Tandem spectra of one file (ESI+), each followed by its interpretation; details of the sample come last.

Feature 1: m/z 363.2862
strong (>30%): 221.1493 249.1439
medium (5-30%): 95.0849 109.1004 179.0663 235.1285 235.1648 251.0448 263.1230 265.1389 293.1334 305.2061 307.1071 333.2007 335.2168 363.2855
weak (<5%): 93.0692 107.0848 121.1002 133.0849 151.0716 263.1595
Small ions: 109.1004 C8H13+, 95.0849 C7H11+. Retention time: 11.7 min.

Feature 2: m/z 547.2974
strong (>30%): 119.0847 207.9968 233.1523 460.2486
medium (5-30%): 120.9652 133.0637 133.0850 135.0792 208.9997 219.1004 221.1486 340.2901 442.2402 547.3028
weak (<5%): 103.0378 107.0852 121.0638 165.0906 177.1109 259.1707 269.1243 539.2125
Small ions: 135.0792 C9H11O+, 133.0850 C6H13O3+, 119.0847 C9H11+. Retention time: 13.1 min.

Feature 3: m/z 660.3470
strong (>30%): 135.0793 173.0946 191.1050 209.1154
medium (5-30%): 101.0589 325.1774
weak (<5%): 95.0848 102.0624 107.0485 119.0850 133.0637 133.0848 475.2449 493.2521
[M+NH4]+ of C39H46O8, probably CC(C)(c1ccc(OCC(O)CO)cc1)c1ccc(OCC(O)COc2ccc(C(C)(C)c3ccc(OCC4CO4)cc3)cc2)cc1. (p = 0.76). Retention time: 11.6 min.
Peak assignments: 101.0589 C5H9O2+; 107.0485 C7H7O+; 135.0793 C9H11O+; 173.0946 C12H13O+; 191.1050 C12H15O2+; 209.1154 C12H17O3+; 325.1774 C21H25O3+; 475.2449 C30H35O5+ loss of C9H15NO3
Chance of each structure for C39H46O8 [M+NH4]+: CC(C)(c1ccc(OCC(O)CO)cc1)c1ccc(OCC(O)COc2ccc(C(C)(C)c3ccc(OCC4CO4)cc3)cc2)cc1: 76%; something else: 24%

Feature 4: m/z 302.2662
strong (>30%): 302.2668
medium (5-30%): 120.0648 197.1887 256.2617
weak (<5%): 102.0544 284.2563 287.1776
Tentatively CCCCCCCCCCCCCNC(C(=O)O)C(C)O or a related isomer (C17H35NO3, [M+H]+). (p = 0.68). Retention time: 11.8 min.
Peak assignments: 102.0544 C4H8NO2+; 120.0648 C4H10NO3+ loss of C13H26; 197.1887 C13H25O+ loss of C4H11NO2; 256.2617 C16H34NO+ loss of CH2O2; 284.2563 C17H34NO2+ loss of H2O; 302.2668 C17H36NO3+ precursor
Chance of each structure for C17H35NO3 [M+H]+: CCCCCCCCCCCCCNC(C(=O)O)C(C)O: 68%; CCCCCCCCCCCC(C)NC(C(=O)O)C(C)O (in silico): 5%; something else: 27%

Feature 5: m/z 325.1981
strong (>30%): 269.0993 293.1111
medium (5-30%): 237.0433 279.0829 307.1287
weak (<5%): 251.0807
Ion formula probably C18H29O5+. This scan alone may not settle the call. Much of the strong signal is not assigned to this ion. Retention time: 11.9 min.

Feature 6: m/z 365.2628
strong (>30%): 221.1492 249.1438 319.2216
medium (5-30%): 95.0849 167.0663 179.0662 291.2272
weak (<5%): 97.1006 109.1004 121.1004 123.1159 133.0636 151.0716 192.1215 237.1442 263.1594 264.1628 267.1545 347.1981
Precursor loses C2H6O to 319.2216. Small ions: 95.0849 C7H11+. Ranked ion formulas (unconfirmed): C20H36F3O2+ 0.17. Retention time: 13.0 min.

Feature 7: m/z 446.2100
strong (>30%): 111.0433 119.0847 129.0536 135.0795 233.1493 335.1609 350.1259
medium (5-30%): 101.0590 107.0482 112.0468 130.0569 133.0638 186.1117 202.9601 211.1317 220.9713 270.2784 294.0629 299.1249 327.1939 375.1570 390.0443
Small ions: 135.0795 C9H11O+, 129.0536 C6H9O3+, 119.0847 C9H11+, 111.0433 C6H7O2+, 107.0482 C7H7O+, 101.0590 C5H9O2+. Retention time: 11.8 min.

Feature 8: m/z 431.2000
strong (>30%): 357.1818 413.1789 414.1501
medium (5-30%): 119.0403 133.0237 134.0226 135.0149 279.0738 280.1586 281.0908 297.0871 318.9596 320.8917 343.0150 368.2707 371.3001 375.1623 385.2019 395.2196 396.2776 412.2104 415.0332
Ion formula probably C22H32NaO7+. This scan alone may not settle the call. Much of the strong signal is not assigned to this ion. Retention time: 11.5 min.

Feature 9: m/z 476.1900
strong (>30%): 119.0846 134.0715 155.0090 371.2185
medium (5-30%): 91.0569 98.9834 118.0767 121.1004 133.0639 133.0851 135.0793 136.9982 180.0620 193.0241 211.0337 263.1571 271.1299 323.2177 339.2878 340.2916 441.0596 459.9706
Small ions: 135.0793 C9H11O+, 133.0851 C6H13O3+, 121.1004 C9H13+, 119.0846 C9H11+. Ranked ion formulas (unconfirmed): C23H31N3O6P+ 0.10. Retention time: 13.5 min.

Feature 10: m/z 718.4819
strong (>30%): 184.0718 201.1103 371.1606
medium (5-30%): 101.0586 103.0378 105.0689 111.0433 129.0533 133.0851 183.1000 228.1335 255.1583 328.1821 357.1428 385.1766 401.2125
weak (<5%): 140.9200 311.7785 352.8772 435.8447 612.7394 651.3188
Small ions: 133.0851 C6H13O3+, 111.0433 C6H7O2+, 105.0689 C8H9+, 103.0378 C4H7O3+. Retention time: 13.5 min.

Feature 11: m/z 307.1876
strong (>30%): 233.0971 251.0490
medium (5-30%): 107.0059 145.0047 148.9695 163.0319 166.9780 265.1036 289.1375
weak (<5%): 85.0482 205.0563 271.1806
Composition C18H27O4+; not identified further. This scan alone may not settle the call. Much of the strong signal is not assigned to this ion. Retention time: 12.1 min.

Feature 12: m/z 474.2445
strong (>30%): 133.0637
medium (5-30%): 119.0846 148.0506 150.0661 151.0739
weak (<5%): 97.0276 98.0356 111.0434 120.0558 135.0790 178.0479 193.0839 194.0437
Ion formula probably C26H36NO7+. This scan alone may not settle the call. (p = 0.74). Retention time: 11.5 min.
Peak assignments: 119.0846 C9H11+; 133.0637 C9H9O+; 135.0790 C9H11O+; 148.0506 C9H8O2+•; 151.0739 C9H11O2+; 193.0839 C11H13O3+

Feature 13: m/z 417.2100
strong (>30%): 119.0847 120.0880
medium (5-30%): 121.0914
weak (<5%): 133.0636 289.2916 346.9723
Small ions: 119.0847 C9H11+. Ranked ion formulas (unconfirmed): C21H29N4O5+ 0.24. Retention time: 12.2 min.

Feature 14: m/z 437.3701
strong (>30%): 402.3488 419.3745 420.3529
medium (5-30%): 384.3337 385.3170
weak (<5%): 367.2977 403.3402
Ion formula probably C26H49N2O3+. This scan alone may not settle the call. Much of the strong signal is not assigned to this ion. Retention time: 13.1 min.

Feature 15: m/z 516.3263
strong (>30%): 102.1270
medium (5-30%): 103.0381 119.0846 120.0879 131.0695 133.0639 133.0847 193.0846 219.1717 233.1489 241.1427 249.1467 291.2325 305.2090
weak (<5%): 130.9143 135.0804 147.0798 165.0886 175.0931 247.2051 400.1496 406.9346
Small ions: 133.0847 C6H13O3+, 131.0695 C6H11O3+, 119.0846 C9H11+, 103.0381 C4H7O3+, 102.1270 C6H16N+. Retention time: 11.7 min.

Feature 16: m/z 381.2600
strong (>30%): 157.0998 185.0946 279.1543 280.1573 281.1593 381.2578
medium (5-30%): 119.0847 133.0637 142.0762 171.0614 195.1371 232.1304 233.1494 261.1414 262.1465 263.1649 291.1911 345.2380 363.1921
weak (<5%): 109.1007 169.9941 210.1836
Small ions: 157.0998 C12H13+, 119.0847 C9H11+. Retention time: 12.1 min.

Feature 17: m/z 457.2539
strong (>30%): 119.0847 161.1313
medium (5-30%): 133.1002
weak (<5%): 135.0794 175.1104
Ion formula probably C27H37O6+. This scan alone may not settle the call. (p = 0.68). Retention time: 13.0 min.
Peak assignments: 119.0847 C9H11+; 133.1002 C10H13+; 161.1313 C12H17+

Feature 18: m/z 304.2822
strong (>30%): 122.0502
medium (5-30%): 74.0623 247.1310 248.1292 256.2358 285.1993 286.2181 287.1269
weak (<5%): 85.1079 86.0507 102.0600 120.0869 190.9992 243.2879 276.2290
Ion formula probably C17H38NO3+. This scan alone may not settle the call. Much of the strong signal is not assigned to this ion. Retention time: 12.8 min.

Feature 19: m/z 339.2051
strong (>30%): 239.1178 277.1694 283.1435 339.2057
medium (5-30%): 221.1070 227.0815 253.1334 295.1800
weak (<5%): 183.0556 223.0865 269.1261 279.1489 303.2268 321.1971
Precursor loses C4H8 to 283.1435. Ranked ion formulas (unconfirmed): C20H32ClO2+ 0.22. Retention time: 13.5 min.

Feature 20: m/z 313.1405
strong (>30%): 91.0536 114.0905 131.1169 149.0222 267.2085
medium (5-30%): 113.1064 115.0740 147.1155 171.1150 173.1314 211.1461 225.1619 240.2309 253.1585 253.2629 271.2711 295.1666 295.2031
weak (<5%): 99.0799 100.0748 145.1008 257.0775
C19H21O4+; most likely C19H20O4 as [M+H]+. No structure assigned. Retention time: 13.5 min.

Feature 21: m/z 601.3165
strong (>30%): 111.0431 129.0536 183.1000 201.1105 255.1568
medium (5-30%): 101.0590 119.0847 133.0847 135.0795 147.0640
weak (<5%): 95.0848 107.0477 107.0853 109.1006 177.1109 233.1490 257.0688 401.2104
[M+H]+ of C30H48O12; probably (AA-BD)3 cyclic, O=C1CCCCC(=O)OCCCCOC(=O)CCCCC(=O)OCCCCOC(=O)CCCCC(=O)OCCCCO1 or a near isomer. (p = 0.74). Retention time: 11.7 min.
Peak assignments: 95.0848 C7H11+; 101.0590 C5H9O2+; 111.0431 C6H7O2+; 119.0847 C9H11+; 129.0536 C6H9O3+; 133.0847 C6H13O3+; 135.0795 C9H11O+; 147.0640 C6H11O4+; 183.1000 C10H15O3+; 201.1105 C10H17O4+; 255.1568 C14H23O4+
Chance of each structure for C30H48O12 [M+H]+: (AA-BD)3 cyclic, O=C1CCCCC(=O)OCCCCOC(=O)CCCCC(=O)OCCCCOC(=O)CCCCC(=O)OCCCCO1: 39%; something else: 61%

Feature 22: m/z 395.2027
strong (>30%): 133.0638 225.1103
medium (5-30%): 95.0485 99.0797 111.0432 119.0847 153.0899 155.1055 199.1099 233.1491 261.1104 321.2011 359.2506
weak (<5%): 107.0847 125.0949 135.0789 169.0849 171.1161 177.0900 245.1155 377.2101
Ranked ion formulas (unconfirmed): C21H31O7+ 0.64. The first would be C21H30O7 as [M+H]+. Under C21H31O7+: assigned ions: 261.1104 C15H17O4+, 225.1103 C12H17O4+, 199.1099 C14H15O+, 155.1055 C9H15O2+, 153.0899 C9H13O2+, 133.0638 C9H9O+, 119.0847 C9H11+, 111.0432 C6H7O2+, 107.0847 C8H11+, 99.0797 C6H11O+, 95.0485 C6H7O+. Retention time: 12.2 min.

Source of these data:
Sample origin: Homo sapiens
Mass spectrometer: LTQ Orbitrap Velos
Preparation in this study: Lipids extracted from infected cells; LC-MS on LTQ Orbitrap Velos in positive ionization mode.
Treatment: mock infection
Dose: MOI 5
Time: 72 h post-infection
Strain: 2B4
Material: cells
Method: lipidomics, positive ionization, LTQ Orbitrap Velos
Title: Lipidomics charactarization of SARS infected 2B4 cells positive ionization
